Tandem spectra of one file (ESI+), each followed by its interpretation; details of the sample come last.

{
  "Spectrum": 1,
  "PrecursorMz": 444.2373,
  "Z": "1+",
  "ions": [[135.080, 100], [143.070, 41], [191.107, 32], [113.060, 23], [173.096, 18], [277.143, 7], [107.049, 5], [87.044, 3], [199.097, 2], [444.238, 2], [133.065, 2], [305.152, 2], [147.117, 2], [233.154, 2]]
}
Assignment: Tentatively C=C(C)C(=O)OCC(O)COc1ccc(C(C)(C)c2ccc(OCC3CO3)cc2)cc1 (C25H30O6, [M+NH4]+). Likely class: Benzene and substituted derivatives. Elutes at 4.9 min.
Annotated peaks: 107.049 = C7H7O+; 113.060 = C6H9O2+; 135.080 = C9H11O+; 143.070 = C7H11O3+; 173.096 = C12H13O+; 191.107 = C12H15O2+; 277.143 = C16H21O4+; 444.238 = C25H34NO6+ precursor
Candidates for C25H30O6 [M+NH4]+, with the chance of each: C=C(C)C(=O)OCC(O)COc1ccc(C(C)(C)c2ccc(OCC3CO3)cc2)cc1 69%; other 31%

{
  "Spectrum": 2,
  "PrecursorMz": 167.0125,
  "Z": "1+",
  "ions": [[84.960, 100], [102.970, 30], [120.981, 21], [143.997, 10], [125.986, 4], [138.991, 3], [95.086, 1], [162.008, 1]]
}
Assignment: Reads as inorganic or metal-containing ion. Elutes at 4.9 min.

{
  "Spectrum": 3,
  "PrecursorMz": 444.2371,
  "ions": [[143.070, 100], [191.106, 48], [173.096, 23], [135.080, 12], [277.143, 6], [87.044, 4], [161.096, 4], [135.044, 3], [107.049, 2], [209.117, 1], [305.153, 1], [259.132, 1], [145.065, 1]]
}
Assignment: [M+NH4]+ of C25H30O6, probably C=C(C)C(=O)OCC(O)COc1ccc(C(C)(C)c2ccc(OCC3CO3)cc2)cc1. Likely class: Benzene and substituted derivatives. Elutes at 5.0 min.
Annotated peaks: 87.044 = C4H7O2+ from *OC(=O)C(=C)C; 135.080 = C9H11O+; 143.070 = C7H11O3+ from *CC(O)COC(=O)C(=C)C; 173.096 = C12H13O+; 191.106 = C12H15O2+ from *C(C)(C)c1ccc(OCC2CO2)cc1; 277.143 = C16H21O4+ from *C(C)(C)c1ccc(OCC(O)COC(=O)C(=C)C)cc1
Candidates for C25H30O6 [M+NH4]+, with the chance of each: C=C(C)C(=O)OCC(O)COc1ccc(C(C)(C)c2ccc(OCC3CO3)cc2)cc1 73%; other 27%

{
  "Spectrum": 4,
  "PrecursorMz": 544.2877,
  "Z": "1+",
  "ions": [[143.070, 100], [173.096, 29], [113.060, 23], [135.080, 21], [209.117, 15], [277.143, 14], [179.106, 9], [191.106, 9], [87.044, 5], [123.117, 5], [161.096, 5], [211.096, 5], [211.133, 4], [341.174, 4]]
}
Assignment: Likely formula C30H38O8 ([M+NH4]+, ion C30H42NO8+). Likely class: Benzene and substituted derivatives. A better scan would help confirm this. Elutes at 5.0 min.
Annotated peaks: 87.044 = C4H7O2+; 113.060 = C6H9O2+; 123.117 = C9H15+; 135.080 = C9H11O+; 143.070 = C7H11O3+; 161.096 = C11H13O+; 173.096 = C12H13O+; 179.106 = C11H15O2+; 191.106 = C12H15O2+; 209.117 = C12H17O3+; 211.096 = C11H15O4+; 211.133 = C12H19O3+; 277.143 = C16H21O4+
Candidates for C30H38O8 [M+NH4]+, with the chance of each: C=C(C)C(=O)OCC(O)COc1ccc(C(C)(C)c2ccc(OCC(O)COC(=O)C(=C)CC)cc2)cc1 (in silico) 11%; other 89%

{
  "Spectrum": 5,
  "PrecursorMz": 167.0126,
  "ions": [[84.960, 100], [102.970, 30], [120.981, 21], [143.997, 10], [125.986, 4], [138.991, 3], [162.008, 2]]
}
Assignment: Reads as inorganic or metal-containing ion. Elutes at 5.2 min.

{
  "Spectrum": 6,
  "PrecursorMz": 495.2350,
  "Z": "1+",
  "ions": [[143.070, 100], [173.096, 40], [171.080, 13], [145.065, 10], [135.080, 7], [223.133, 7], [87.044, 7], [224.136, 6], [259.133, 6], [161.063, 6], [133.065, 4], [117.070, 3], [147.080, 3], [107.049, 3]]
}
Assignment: Tentatively C=C(C)C(=O)OCC(O)COc1ccc(C(C)(C)c2ccc(OCC(O)COC(=O)C(=C)C)cc2)cc1 (C29H36O8, [M+H-H2O]+). Likely class: Benzene and substituted derivatives. Elutes at 5.2 min.
Annotated peaks: 87.044 = C4H7O2+; 135.080 = C9H11O+; 143.070 = C7H11O3+; 145.065 = C10H9O+; 171.080 = C12H11O+; 173.096 = C12H13O+; 223.133 = C13H19O3+; 259.133 = C16H19O3+
Candidates, with the chance of each: C=C(C)C(=O)OCC(O)COc1ccc(C(C)(C)c2ccc(OCC(O)COC(=O)C(=C)C)cc2)cc1 as [M+H-H2O]+ 64%; C=C(C)C(=O)OCC(O)COc1ccccc1C(CC)c1ccccc1OCC(O)COC(=O)C(=C)C as [M+H-H2O]+ 5%; C=C(C)C(=O)OCC(O)COc1ccc(C(C)(C)c2ccccc2OCC(O)COC(=O)C(=C)C)cc1 as [M+H-H2O]+ 4%; C=C(C)C(=O)OCC=COc1ccc(C(C)(C)c2ccc(OCC(O)COC(=O)C(=C)C)cc2)cc1 as [M+H]+ (in silico) 3%; C=C(C)C(=O)OCC(O)COc1ccc(C(CC)c2ccc(OCC(O)COC(=O)C(=C)C)cc2)cc1 as [M+H-H2O]+ 3%; other 21%

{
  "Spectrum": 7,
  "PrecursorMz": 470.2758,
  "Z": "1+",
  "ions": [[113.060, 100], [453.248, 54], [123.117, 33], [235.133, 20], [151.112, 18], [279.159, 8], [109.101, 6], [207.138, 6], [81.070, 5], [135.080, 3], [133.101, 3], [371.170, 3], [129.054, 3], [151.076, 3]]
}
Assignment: Likely formula C24H36O8 ([M+NH4]+, ion C24H40NO8+). Elutes at 5.5 min.
Annotated peaks: 81.070 = C6H9+; 109.101 = C8H13+; 113.060 = C6H9O2+; 123.117 = C9H15+; 151.112 = C10H15O+; 207.138 = C13H19O2+; 235.133 = C14H19O3+; 279.159 = C16H23O4+; 453.248 = C24H37O8+

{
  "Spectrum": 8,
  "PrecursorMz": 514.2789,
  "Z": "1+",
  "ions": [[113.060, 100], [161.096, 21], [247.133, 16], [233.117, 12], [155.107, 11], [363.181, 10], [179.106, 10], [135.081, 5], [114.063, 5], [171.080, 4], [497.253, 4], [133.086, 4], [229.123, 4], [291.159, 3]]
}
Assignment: Tentatively C=C(C)C(=O)OCCOCCOc1ccc(C(C)(C)c2ccc(OCC(O)C(=O)C(=C)C)cc2)cc1 or a related isomer (C29H36O7, [M+NH4]+). Likely class: Benzene and substituted derivatives. Elutes at 5.7 min.
Annotated peaks: 113.060 = C6H9O2+; 135.081 = C9H11O+; 155.107 = C9H15O2+; 161.096 = C11H13O+; 171.080 = C12H11O+; 179.106 = C11H15O2+; 233.117 = C14H17O3+; 247.133 = C15H19O3+; 363.181 = C20H27O6+

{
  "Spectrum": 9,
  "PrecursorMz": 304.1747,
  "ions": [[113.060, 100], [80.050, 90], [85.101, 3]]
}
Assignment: Tentative composition C14H26NO6+. Elutes at 5.8 min.
Annotated peaks: 80.050 = C5H6N+; 113.060 = C6H9O2+
Candidates for C14H22O6 [M+NH4]+, with the chance of each: C=C(C)C(=O)OCCOCCOCCOC(=O)C(=C)C 30%; other 70%

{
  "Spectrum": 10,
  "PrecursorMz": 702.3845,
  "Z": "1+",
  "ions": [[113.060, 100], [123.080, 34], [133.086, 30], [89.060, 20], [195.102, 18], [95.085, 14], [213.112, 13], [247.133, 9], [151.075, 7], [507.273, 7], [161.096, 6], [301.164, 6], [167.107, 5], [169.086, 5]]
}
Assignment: Tentative composition C38H56NO11+. Elutes at 5.8 min.
Annotated peaks: 95.085 = C7H11+; 113.060 = C6H9O2+; 123.080 = C8H11O+; 151.075 = C9H11O2+; 161.096 = C11H13O+; 167.107 = C10H15O2+; 169.086 = C9H13O3+; 195.102 = C11H15O3+; 213.112 = C11H17O4+; 247.133 = C15H19O3+; 301.164 = C15H25O6+; 507.273 = C31H39O6+

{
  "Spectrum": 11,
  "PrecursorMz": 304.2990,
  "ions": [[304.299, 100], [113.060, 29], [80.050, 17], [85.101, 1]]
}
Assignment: Ion formula C21H38N+; adduct and structure open. Elutes at 5.9 min.

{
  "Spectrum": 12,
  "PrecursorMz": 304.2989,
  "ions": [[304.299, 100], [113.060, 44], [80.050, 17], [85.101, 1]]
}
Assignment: Ion formula C21H38N+; adduct and structure open. Elutes at 6.0 min.

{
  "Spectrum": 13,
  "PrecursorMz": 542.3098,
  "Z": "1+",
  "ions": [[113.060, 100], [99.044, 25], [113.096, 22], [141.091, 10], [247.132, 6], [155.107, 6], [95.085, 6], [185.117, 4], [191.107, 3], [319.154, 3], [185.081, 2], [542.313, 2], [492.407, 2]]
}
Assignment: Likely formula C31H40O7 ([M+NH4]+, ion C31H44NO7+). Likely class: Benzene and substituted derivatives. Elutes at 6.0 min.
Annotated peaks: 95.085 = C7H11+; 99.044 = C5H7O2+; 113.060 = C6H9O2+; 113.096 = C7H13O+; 141.091 = C8H13O2+; 155.107 = C9H15O2+; 185.117 = C10H17O3+; 247.132 = C15H19O3+; 542.313 = C31H44NO7+ precursor

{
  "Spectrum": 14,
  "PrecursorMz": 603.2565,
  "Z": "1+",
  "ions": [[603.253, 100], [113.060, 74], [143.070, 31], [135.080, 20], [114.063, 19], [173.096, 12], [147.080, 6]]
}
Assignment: Tentatively C=C(C)C(=O)OCC(O)COc1ccc(C(C)(C)c2ccc(OCC(COC(=O)C(=C)C)OC(=O)C(=C)C)cc2)cc1 (C33H40O9, [M+Na]+). Likely class: Benzene and substituted derivatives. This ion alone may not settle the call. Elutes at 6.0 min.
Annotated peaks: 113.060 = C6H9O2+; 135.080 = C9H11O+; 143.070 = C7H11O3+; 147.080 = C10H11O+; 173.096 = C12H13O+; 603.253 = C33H40NaO9+ precursor

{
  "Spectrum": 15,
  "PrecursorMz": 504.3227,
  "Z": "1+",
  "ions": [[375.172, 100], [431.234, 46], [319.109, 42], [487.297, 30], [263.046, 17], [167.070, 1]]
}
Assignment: Tentatively CC(C)(C)c1cc2c(c(C(C)(C)C)c1)OP(=O)(O)Oc1c(cc(C(C)(C)C)cc1C(C)(C)C)C2 (C29H43O4P, [M+NH4]+). Elutes at 6.0 min.
Annotated peaks: 263.046 = C13H12O4P+; 319.109 = C17H20O4P+; 375.172 = C21H28O4P+; 431.234 = C25H36O4P+; 487.297 = C29H44O4P+
Candidates for C29H43O4P [M+NH4]+, with the chance of each: CC(C)(C)c1cc2c(c(C(C)(C)C)c1)OP(=O)(O)Oc1c(cc(C(C)(C)C)cc1C(C)(C)C)C2 63%; other 37%

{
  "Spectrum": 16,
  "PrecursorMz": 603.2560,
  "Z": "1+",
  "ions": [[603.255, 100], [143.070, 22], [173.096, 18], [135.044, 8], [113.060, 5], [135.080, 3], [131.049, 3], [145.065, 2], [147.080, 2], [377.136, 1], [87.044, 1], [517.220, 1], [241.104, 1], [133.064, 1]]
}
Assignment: Tentatively C=C(C)C(=O)OCC(O)COc1ccc(C(C)(C)c2ccc(OCC(COC(=O)C(=C)C)OC(=O)C(=C)C)cc2)cc1 (C33H40O9, [M+Na]+). Elutes at 6.2 min.
Annotated peaks: 87.044 = C4H7O2+; 113.060 = C6H9O2+; 131.049 = C9H7O+; 135.044 = C8H7O2+; 135.080 = C9H11O+; 143.070 = C7H11O3+; 145.065 = C10H9O+; 147.080 = C10H11O+; 173.096 = C12H13O+; 603.255 = C33H40NaO9+ precursor
Candidates for C33H40O9 [M+Na]+, with the chance of each: C=C(C)C(=O)OCC(O)COc1ccc(C(C)(C)c2ccc(OCC(COC(=O)C(=C)C)OC(=O)C(=C)C)cc2)cc1 53%; other 47%

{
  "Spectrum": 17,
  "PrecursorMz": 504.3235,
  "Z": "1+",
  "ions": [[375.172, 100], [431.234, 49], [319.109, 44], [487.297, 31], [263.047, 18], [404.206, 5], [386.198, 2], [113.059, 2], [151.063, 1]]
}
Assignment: Tentatively CC(C)(C)c1cc2c(c(C(C)(C)C)c1)OP(=O)(O)Oc1c(cc(C(C)(C)C)cc1C(C)(C)C)C2 (C29H43O4P, [M+NH4]+). Elutes at 6.2 min.
Annotated peaks: 263.047 = C13H12O4P+; 319.109 = C17H20O4P+; 375.172 = C21H28O4P+; 431.234 = C25H36O4P+; 487.297 = C29H44O4P+
Candidates for C29H43O4P [M+NH4]+, with the chance of each: CC(C)(C)c1cc2c(c(C(C)(C)C)c1)OP(=O)(O)Oc1c(cc(C(C)(C)C)cc1C(C)(C)C)C2 63%; other 37%

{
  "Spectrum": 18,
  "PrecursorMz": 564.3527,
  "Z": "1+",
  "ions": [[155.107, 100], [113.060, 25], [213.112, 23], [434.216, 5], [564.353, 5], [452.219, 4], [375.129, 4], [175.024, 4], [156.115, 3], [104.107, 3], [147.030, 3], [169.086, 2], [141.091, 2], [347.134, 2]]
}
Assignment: Tentative composition C31H50NO8+. Likely class: Benzene and substituted derivatives. A better scan would help confirm this. Elutes at 6.5 min.
Annotated peaks: 113.060 = C6H9O2+; 155.107 = C9H15O2+; 213.112 = C11H17O4+; 434.216 = C23H32NO7+; 564.353 = C31H50NO8+ precursor

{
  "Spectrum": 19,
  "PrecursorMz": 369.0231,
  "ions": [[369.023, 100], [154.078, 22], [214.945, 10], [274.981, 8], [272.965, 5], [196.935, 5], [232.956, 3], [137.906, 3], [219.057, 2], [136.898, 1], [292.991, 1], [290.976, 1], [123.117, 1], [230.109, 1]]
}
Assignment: Reads as inorganic or metal-containing ion. Elutes at 6.5 min.

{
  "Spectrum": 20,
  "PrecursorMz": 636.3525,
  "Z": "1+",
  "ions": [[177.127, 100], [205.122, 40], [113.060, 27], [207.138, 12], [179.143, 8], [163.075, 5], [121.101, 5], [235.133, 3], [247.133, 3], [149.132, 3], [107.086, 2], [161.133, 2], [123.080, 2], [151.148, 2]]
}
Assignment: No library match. Tentative formulas, best first: C37H50NO8+ (score 0.22, explains 100%). Elutes at 6.6 min.

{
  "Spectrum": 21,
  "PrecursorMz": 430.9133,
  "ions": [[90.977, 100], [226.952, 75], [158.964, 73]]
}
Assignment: Likely salt cluster ion: C6H6O12Na7+. Elutes at 6.6 min.

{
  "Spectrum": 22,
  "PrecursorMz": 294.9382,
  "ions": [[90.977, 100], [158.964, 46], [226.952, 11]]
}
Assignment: Reads as inorganic or metal-containing ion. Elutes at 6.6 min.

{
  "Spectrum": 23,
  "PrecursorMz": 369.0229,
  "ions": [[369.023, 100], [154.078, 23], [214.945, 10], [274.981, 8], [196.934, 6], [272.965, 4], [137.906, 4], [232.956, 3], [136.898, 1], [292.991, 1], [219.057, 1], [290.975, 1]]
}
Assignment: Reads as inorganic or metal-containing ion. Elutes at 6.7 min.

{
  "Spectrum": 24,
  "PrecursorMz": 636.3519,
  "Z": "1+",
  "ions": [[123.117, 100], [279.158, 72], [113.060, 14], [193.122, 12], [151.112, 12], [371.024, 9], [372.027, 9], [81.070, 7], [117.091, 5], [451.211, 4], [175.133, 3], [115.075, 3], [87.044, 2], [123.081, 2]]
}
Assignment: Tentative composition C35H51NNaO8+. This ion alone may not settle the call. Elutes at 6.8 min.
Annotated peaks: 81.070 = C6H9+; 113.060 = C6H9O2+; 117.091 = C6H13O2+; 123.117 = C9H15+; 151.112 = C10H15O+; 193.122 = C12H17O2+; 279.158 = C16H23O4+

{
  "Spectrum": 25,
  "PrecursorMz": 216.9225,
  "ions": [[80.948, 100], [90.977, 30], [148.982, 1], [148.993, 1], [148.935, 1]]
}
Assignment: Likely salt cluster ion: C2H2O4ClNa4+. Elutes at 6.9 min.

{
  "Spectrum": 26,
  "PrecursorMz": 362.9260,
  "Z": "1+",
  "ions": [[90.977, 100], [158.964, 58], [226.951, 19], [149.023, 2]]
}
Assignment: Likely salt cluster ion: C5H5O10Na6+. Elutes at 6.9 min.

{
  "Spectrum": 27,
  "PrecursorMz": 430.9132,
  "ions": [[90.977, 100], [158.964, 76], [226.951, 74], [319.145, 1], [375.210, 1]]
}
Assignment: Likely salt cluster ion: C6H6O12Na7+. Elutes at 6.9 min.

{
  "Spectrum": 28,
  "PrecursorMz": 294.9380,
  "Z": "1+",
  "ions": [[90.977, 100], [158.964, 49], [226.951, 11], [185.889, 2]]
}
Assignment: Reads as inorganic or metal-containing ion. Elutes at 7.0 min.

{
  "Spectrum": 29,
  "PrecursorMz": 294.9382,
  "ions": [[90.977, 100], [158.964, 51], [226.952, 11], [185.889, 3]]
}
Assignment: Reads as inorganic or metal-containing ion. Elutes at 7.1 min.

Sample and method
Sample origin: Homo sapiens
Mass spectrometer: Q Exactive
Method: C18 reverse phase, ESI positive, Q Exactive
Extract: methanol-water (1:1)
Clinical group: no disease reported
Material: tooth powder
Study: phase2 1000 teeth
MassIVE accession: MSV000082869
